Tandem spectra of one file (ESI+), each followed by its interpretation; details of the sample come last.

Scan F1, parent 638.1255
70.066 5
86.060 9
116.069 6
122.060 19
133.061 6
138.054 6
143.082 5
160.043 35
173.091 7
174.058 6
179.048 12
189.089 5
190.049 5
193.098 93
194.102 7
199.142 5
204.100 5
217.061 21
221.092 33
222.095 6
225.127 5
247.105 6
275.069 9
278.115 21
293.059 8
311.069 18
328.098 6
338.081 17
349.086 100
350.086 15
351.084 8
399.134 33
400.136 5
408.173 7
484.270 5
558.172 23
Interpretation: Small ions: 173.091 C7H13N2O3+, 122.060 C7H8NO+, 86.060 C4H8NO+. No confident formula. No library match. tR 3.2 min.

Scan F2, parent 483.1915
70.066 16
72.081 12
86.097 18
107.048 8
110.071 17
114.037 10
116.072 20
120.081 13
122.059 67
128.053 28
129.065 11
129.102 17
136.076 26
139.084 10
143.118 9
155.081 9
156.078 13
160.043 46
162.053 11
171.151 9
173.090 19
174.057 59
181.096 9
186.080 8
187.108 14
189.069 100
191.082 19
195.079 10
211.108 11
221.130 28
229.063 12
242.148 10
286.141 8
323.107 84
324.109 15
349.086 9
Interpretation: Small ions: 143.118 C7H15N2O+, 136.076 C8H10NO+, 120.081 C8H10N+, 110.071 C5H8N3+, 72.081 C4H10N+. Often a marker: 136.076 (tyrosine immonium), 110.071 (histidine immonium); isomers are possible. No confident formula. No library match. tR 3.2 min.

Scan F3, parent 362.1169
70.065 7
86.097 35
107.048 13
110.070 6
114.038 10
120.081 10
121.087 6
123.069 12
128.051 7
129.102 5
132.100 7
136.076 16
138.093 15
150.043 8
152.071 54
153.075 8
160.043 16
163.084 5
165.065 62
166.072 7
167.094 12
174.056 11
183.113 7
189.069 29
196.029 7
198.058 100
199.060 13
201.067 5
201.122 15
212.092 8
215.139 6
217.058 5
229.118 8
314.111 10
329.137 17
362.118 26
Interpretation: C17H20N3O4S+; most likely C17H19N3O4S as [M+H]+. No structure assigned. tR 3.4 min.
Peaks:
  70.065 C4H8N+
  86.097 C5H12N+
  107.048 C5H5N3+•
  114.038 C5H8NS+
  120.081 C8H10N+
  121.087 C5H13O3+
  129.102 C6H13N2O+
  136.076 C8H10NO+
  152.071 C8H10NO2+
  160.043 C6H10NO2S+
  165.065 C8H9N2O2+ (C9H11NO2S lost)
  167.094 C9H13NO2+•
  174.056 C10H8NO2+ (C7H12N2O2S lost)
  183.113 C9H15N2O2+ (C8H5NO2S lost)
  198.058 C9H12NO2S+ (C8H8N2O2 lost)
  212.092 C10H14NO4+ (C7H6N2S lost)
  329.137 C17H19N3O4+•
  362.118 precursor

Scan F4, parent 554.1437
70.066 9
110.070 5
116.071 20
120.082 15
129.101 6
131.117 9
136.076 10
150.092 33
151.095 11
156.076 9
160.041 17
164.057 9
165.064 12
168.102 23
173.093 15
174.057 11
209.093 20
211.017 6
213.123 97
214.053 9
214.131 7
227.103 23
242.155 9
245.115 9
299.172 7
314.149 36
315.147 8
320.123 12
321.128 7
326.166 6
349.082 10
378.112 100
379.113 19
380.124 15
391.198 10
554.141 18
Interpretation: Precursor loses C6H8O6 to 378.112. Small ions: 168.102 C9H14NO2+, 156.076 C6H10N3O2+, 150.092 C9H12NO+, 136.076 C8H10NO+, 116.071 C5H10NO2+. No confident formula. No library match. tR 3.4 min.

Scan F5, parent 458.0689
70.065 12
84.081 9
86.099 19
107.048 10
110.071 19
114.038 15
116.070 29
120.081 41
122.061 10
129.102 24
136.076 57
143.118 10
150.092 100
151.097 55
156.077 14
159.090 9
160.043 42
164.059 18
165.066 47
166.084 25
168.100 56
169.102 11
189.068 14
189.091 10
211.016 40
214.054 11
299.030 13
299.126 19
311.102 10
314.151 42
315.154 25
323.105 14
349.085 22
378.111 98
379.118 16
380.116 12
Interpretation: Tentative composition C17H20N3O8S2+. tR 3.6 min.
Peaks:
  70.065 C4H8N+
  84.081 C5H10N+
  107.048 C7H7O+
  110.071 C5H8N3+
  114.038 C5H8NS+
  116.070 C5H10NO2+
  120.081 C8H10N+
  129.102 C6H13N2O+
  136.076 C8H10NO+
  143.118 C7H15N2O+
  150.092 C9H12NO+
  156.077 C6H10N3O2+
  160.043 C6H10NO2S+
  165.066 C8H9N2O2+
  189.091 C12H13O2+
  211.016 C8H7N2O3S+
  299.126 C16H17N3O3+•
  323.105 C15H19N2O4S+ (C2HNO4S lost)
  349.085 C16H17N2O5S+ (CH3NO3S lost)
  378.111 C17H20N3O5S+ (SO3 lost)
Candidates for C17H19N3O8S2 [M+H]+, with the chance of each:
  COc1ccc2nc(S(=O)(=O)Cc3ncc(COS(=O)(=O)O)c(OC)c3C)[nH]c2c1 (in silico): 12%
  something else: 88%

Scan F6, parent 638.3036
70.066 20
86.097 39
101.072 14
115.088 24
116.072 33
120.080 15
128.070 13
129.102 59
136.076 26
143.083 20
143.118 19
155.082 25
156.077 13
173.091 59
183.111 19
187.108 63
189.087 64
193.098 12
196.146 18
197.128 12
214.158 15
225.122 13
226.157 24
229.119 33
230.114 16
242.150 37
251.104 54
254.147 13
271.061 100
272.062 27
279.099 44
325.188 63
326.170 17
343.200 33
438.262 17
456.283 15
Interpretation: Small ions: 156.077 C6H10N3O2+, 155.082 C7H11N2O2+, 143.118 C7H15N2O+, 136.076 C8H10NO+, 120.080 C8H10N+, 70.066 C4H8N+. Often a marker: 136.076 (tyrosine immonium), 70.066 (proline immonium); isomers are possible. No confident formula. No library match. tR 3.8 min.

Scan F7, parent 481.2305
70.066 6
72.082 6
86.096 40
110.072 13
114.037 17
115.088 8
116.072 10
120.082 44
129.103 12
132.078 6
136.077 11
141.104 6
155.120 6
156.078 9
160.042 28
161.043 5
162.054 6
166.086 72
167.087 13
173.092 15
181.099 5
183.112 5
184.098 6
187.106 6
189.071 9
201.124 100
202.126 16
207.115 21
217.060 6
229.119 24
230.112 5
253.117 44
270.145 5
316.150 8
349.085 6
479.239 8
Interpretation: Tentative composition C22H33N4O8+. May be an in-source fragment. tR 3.8 min.
Peaks:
  70.066 C4H8N+
  72.082 C4H10N+
  86.096 C5H12N+
  110.072 C5H8N3+
  129.103 C6H13N2O+
  156.078 C6H10N3O2+
  166.086 C9H12NO2+
  173.092 C7H13N2O3+
  183.112 C9H15N2O2+
  184.098 C9H14NO3+
  189.071 C15H9+
  201.124 C9H17N2O3+
  217.060 C11H9N2O3+
  229.119 C10H17N2O4+
  270.145 C12H20N3O4+
  316.150 C13H22N3O6+ (C9H11NO2 lost)

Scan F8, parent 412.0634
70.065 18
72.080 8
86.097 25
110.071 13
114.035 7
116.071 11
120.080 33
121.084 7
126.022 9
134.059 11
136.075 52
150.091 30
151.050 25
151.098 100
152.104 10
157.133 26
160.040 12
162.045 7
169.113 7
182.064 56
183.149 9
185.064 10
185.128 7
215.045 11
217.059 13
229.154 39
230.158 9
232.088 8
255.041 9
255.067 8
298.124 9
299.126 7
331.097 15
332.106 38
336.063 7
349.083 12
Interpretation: C16H18N3O6S2+; most likely C16H17N3O6S2 as [M+H]+. No structure assigned. tR 3.8 min.
Peaks:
  70.065 C4H8N+
  72.080 C4H10N+
  86.097 C5H12N+
  110.071 C5H8N3+
  116.071 C5H10NO2+
  120.080 C8H10N+
  126.022 C2H8NO3S+
  136.075 C8H10NO+
  150.091 C9H12NO+
  151.050 C7H7N2O2+
  151.098 C9H13NO+•
  182.064 C9H12NOS+
  215.045 C11H7N2O3+ (C5H11NO3S2 lost)
  255.041 C13H7N2O4+ (C3H11NO2S2 lost)
  332.106 C16H18N3O3S+ (SO3 lost)

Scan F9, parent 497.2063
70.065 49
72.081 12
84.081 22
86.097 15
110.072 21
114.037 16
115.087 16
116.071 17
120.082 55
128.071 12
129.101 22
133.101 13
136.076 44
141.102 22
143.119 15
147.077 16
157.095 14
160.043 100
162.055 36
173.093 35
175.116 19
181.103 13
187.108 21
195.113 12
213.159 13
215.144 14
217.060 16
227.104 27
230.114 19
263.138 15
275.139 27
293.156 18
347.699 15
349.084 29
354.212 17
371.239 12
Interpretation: Small ions: 147.077 C5H11N2O3+, 136.076 C8H10NO+, 133.101 C10H13+, 86.097 C5H12N+, 84.081 C5H10N+, 72.081 C4H10N+, 70.065 C4H8N+. Often a marker: 136.076 (tyrosine immonium), 86.097 (leucine or isoleucine immonium), 84.081 (lysine or pipecolate immonium); isomers are possible. No confident formula. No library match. tR 3.8 min.

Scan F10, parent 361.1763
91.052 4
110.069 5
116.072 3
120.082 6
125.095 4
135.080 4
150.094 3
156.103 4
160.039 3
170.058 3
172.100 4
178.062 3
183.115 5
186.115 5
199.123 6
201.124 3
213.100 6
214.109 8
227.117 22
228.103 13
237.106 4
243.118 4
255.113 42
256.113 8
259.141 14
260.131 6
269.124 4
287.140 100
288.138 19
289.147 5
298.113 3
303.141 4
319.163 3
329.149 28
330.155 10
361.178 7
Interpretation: Precursor loses CH4O to 329.149. Tentative formulas, best first: C19H25N2O5+ (score 0.11, explains 53%). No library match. tR 3.9 min.

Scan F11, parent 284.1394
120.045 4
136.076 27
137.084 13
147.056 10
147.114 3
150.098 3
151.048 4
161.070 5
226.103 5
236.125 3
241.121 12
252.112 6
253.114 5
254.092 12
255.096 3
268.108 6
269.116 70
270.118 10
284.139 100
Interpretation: C16H18N3O2+; most likely C16H17N3O2 as [M+H]+. No structure assigned. tR 4.2 min.
Peaks:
  120.045 C7H6NO+ (C9H12N2O lost)
  136.076 C8H10NO+ (C8H8N2O lost)
  137.084 C8H11NO+•
  147.056 C8H7N2O+ (C8H11NO lost)
  161.070 C9H9N2O+ (C7H9NO lost)
  254.092 C14H12N3O2+ (C2H6 lost)
  268.108 C15H14N3O2+ (CH4 lost)
  269.116 C15H15N3O2+•
  284.139 precursor
Candidates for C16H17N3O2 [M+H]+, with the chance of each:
  COc1ccc(N(C)c2nc(C)nc3oc(C)cc23)cc1: 36%
  COc1ccc2nc(Cc3[nH]cc(C)c(=O)c3C)[nH]c2c1: 14%
  COc1ccc2c(c1)N1C=C3C(C)C(=O)C(C)=CN3C1N2: 4%
  COc1ccc2nc(-n3cc(C)c(=O)c(C)c3C)[nH]c2c1: 3%
  something else: 43%

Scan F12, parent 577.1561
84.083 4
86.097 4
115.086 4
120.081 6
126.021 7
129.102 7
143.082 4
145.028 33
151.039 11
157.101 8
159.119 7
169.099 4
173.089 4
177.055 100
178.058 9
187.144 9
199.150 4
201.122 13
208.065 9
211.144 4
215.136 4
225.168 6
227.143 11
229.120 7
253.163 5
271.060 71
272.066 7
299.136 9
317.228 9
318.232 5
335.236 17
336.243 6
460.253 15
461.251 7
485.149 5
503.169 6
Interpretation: Small ions: 157.101 C12H13+, 129.102 C6H13N2O+, 120.081 C8H10N+. No confident formula. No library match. tR 4.2 min.

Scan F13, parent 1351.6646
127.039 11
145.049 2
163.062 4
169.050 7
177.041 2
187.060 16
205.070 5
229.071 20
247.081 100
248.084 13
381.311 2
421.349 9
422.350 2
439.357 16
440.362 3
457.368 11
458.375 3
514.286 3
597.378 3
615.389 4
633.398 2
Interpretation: C64H107N2O24S2+; most likely C32H53NO12S as [2M+H]+. No structure assigned. This ion alone may not settle the call. tR 4.6 min.
Peaks:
  127.039 C6H7O3+
  163.062 C7H15S2+
  169.050 C8H9O4+
  205.070 C8H13O6+
  421.349 C27H49OS+
  439.357 C30H47O2+
  457.368 C30H49O3+

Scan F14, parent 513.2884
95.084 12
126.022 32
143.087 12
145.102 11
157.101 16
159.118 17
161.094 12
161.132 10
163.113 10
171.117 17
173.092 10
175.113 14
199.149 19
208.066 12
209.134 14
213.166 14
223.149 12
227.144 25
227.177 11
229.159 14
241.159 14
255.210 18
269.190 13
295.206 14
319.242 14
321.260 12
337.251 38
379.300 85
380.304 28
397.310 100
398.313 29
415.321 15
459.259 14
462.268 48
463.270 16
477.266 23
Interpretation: Small ions: 173.092 C7H13N2O3+, 171.117 C13H15+, 161.132 C12H17+, 157.101 C12H13+. No confident formula. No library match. tR 5.2 min.

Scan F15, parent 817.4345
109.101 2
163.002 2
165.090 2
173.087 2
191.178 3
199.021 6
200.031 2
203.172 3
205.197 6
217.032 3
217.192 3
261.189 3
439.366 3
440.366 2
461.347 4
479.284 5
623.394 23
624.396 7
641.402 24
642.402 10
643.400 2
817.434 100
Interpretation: Tentatively Wedelin, CC1(C)CCC2(C(=O)OC3OC(CO)C(O)C(O)C3O)CCC3(C)C(=CCC4C5(C)CCC(OC6OC(C(=O)O)C(O)C(O)C6O)C(C)(C)C5CCC43C)C2C1 or a related isomer (C42H66O14, [M+Na]+). tR 5.4 min.
Peaks:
  109.101 C8H13+
  199.021 C6H8NaO6+
  217.032 C6H10NaO7+
  461.347 C25H49O7+
  641.402 C36H58NaO8+ (C6H8O6 lost)
  643.400 C41H55O6+ (CH11NaO8 lost)
  817.434 precursor

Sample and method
Sample origin: Acinonyx jubatus
Mass spectrometer: maXis
Preparation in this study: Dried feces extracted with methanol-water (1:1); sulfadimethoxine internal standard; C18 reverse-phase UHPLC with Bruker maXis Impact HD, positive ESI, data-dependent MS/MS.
Method: C18 positive ESI maXis
Treatment: original diet (Special Beef)
Material: feces
Health: healthy
Data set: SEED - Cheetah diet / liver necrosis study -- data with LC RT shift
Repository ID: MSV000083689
